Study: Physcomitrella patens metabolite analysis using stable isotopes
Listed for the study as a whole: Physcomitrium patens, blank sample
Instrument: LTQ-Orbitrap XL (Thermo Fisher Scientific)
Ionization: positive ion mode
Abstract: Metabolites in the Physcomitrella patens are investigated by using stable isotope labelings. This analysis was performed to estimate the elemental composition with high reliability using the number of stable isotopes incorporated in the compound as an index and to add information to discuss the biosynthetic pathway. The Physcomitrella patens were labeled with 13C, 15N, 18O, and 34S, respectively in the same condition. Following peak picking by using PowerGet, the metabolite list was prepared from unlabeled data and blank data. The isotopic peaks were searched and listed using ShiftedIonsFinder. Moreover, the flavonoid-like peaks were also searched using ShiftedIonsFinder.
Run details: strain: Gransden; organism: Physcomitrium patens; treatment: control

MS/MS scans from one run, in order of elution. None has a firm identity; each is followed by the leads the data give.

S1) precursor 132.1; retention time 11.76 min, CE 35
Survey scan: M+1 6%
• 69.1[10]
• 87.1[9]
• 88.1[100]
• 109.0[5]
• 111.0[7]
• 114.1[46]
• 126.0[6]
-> Best ion formula, uncertain: C6H14NO2+.

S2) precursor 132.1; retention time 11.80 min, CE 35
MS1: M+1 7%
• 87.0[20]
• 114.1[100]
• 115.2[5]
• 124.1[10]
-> Composition C6H14NO2+; not identified further.

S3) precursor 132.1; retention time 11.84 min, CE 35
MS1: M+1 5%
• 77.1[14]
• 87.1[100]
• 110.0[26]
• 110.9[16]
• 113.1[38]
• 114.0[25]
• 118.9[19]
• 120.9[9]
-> Best ion formula, uncertain: C6H14NO2+.

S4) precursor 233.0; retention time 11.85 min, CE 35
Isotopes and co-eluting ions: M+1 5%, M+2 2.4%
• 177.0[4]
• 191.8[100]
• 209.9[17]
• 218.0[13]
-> Likely inorganic or metal-containing ion. (p = 0.65)

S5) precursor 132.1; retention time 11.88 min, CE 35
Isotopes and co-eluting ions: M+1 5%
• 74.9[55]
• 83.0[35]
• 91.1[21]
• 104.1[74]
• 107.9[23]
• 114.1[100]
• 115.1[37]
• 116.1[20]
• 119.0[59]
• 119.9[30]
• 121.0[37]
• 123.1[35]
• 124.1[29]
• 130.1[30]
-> Best ion formula, uncertain: C6H14NO2+.

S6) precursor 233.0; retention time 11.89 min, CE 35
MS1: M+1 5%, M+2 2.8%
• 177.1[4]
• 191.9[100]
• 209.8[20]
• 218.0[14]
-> Likely inorganic or metal-containing ion. This scan alone may not settle the call. (p = 0.78)

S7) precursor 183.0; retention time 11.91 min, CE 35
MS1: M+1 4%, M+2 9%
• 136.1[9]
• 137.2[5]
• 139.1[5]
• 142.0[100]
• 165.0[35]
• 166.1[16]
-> Likely inorganic or metal-containing ion. This scan alone may not settle the call. (p = 0.78)

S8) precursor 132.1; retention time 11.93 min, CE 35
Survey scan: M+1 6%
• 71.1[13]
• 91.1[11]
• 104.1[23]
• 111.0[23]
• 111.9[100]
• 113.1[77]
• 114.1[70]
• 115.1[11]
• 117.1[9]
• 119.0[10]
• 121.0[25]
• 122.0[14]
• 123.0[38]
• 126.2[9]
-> Best ion formula, uncertain: C6H14NO2+.

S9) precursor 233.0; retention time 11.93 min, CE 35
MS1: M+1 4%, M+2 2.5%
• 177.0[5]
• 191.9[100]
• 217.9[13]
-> Likely inorganic or metal-containing ion. (p = 0.65)

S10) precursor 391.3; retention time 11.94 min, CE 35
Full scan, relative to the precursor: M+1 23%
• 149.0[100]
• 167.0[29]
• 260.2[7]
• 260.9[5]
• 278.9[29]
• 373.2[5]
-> Best ion formula, uncertain: C24H39O4+.

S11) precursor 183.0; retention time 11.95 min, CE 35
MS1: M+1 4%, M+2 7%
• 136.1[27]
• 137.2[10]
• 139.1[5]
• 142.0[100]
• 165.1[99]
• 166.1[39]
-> Likely inorganic or metal-containing ion. This scan alone may not settle the call. (p = 0.78)

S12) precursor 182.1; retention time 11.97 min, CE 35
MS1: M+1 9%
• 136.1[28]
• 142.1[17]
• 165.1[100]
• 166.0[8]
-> Composition C9H12NO3+; not identified further. This scan alone may not settle the call.

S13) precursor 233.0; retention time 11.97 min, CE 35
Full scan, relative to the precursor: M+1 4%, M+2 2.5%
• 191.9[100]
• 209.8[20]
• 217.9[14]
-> Likely inorganic or metal-containing ion. This scan alone may not settle the call. (p = 0.78)

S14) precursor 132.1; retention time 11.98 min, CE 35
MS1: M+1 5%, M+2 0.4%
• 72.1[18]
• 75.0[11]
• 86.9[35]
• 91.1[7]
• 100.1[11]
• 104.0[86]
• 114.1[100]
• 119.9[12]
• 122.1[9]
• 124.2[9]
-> Best ion formula, uncertain: C6H14NO2+.

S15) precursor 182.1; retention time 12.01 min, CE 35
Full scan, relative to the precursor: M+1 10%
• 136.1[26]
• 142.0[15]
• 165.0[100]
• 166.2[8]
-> Composition C9H12NO3+; not identified further. This scan alone may not settle the call.
